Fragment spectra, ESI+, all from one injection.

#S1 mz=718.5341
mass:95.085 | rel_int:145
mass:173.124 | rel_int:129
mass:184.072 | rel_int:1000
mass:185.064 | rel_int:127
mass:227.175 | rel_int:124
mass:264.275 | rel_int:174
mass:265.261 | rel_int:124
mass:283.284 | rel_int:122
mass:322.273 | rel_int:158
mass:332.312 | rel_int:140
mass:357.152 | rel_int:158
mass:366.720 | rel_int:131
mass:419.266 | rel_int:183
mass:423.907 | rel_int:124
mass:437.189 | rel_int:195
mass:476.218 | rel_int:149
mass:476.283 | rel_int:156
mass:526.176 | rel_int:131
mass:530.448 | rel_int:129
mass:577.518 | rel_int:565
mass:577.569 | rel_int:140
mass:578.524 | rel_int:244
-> The ion is C39H77NO8P+. Elutes at 6.7 min.

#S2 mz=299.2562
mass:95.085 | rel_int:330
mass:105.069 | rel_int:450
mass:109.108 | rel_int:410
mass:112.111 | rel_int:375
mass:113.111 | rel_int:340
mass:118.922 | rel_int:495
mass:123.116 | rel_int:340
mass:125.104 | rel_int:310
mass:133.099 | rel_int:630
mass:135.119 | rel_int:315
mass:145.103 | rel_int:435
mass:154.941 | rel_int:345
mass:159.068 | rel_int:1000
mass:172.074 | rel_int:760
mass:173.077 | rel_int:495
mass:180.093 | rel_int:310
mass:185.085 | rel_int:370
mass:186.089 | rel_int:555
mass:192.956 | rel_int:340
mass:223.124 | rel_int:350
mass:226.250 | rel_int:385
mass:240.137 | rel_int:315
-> Ion formula probably C18H35O3+. Some main peaks are unassigned, so the spectrum may be mixed. Elutes at 7.1 min.

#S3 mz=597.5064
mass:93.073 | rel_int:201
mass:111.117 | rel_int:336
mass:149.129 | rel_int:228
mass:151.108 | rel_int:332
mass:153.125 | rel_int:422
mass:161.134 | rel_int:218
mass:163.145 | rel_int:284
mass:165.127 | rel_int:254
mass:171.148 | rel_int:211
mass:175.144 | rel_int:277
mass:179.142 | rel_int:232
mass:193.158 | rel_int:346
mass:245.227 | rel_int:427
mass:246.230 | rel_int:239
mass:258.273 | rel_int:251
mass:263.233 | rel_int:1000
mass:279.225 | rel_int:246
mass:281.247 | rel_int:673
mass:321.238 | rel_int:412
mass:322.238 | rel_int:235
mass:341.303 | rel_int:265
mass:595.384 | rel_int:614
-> Ion formula probably C36H69O6+. A better scan would help confirm this. Some main peaks are unassigned, so the spectrum may be mixed. Elutes at 7.1 min.

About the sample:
Source: Homo sapiens
Mass spectrometer: maXis
Dose: pH 7
Clinical group: cystic fibrosis
Material: cystic fibrosis sputum
Treatment: culture in medium at set pH
Dataset: WinCF pH Experiment Dec 2015
